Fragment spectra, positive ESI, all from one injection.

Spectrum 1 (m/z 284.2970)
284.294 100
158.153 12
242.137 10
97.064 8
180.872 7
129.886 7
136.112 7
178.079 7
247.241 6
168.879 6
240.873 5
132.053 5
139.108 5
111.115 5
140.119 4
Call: Tentative composition C18H38NO+. A better scan would help confirm this. Retention time: 7.6 min.

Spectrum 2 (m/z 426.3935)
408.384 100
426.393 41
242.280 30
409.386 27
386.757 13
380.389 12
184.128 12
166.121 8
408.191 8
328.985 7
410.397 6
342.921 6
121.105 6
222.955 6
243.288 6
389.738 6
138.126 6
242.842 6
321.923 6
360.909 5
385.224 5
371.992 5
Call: Ion formula C26H52NO3+; adduct and structure open. A better scan would help confirm this. Confidence 0.91. Retention time: 7.7 min.
Assigned peaks: 380.389 C25H50NO+; 408.384 C26H50NO2+; 426.393 precursor

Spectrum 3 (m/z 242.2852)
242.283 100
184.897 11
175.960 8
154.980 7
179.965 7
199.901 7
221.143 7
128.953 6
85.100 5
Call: Tentative composition C16H36N+. Retention time: 7.8 min.

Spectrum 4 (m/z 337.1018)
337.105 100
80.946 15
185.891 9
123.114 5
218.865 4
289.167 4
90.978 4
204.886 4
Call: Tentative composition C18H18NaO5+. A better scan would help confirm this. Retention time: 7.9 min.

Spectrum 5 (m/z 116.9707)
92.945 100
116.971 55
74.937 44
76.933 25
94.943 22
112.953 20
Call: Likely inorganic or metal-containing ion. Confidence 0.80. Retention time: 8.0 min.

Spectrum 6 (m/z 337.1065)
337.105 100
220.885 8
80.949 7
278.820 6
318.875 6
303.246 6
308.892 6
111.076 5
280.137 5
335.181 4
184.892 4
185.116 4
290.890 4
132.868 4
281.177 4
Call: Tentative composition C18H18NaO5+. A better scan would help confirm this. Retention time: 8.0 min.

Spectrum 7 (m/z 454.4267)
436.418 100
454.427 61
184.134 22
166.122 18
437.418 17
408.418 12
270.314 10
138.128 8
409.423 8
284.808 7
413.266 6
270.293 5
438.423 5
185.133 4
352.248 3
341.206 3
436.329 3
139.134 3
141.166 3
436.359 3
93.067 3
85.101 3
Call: [M+H]+ of C28H55NO3; a weak lead is 10-(octadecylamino)-10-oxodecanoic acid, CCCCCCCCCCCCCCCCCCNC(=O)CCCCCCCCC(=O)O or something close to it. Confidence 0.63. Retention time: 8.2 min.
Assigned peaks: 138.128 C9H16N+; 166.122 C10H16NO+; 184.134 C10H18NO2+; 185.133 C14H17+; 270.314 C18H40N+; 408.418 C27H54NO+; 436.418 C28H54NO2+; 454.427 precursor
Structure candidates for C28H55NO3 [M+H]+, most likely first: 10-(octadecylamino)-10-oxodecanoic acid, CCCCCCCCCCCCCCCCCCNC(=O)CCCCCCCCC(=O)O 63%; not listed 37%

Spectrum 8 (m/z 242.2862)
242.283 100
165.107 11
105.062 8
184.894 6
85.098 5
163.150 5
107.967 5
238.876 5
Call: Tentative composition C16H36N+. A better scan would help confirm this. Retention time: 8.2 min.

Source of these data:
Acquired on: impact
Sample metadata: run type: standard; method: C18 reverse phase, ESI positive, Maxis Impact HD
Project: Malawi Legume Study
Accession: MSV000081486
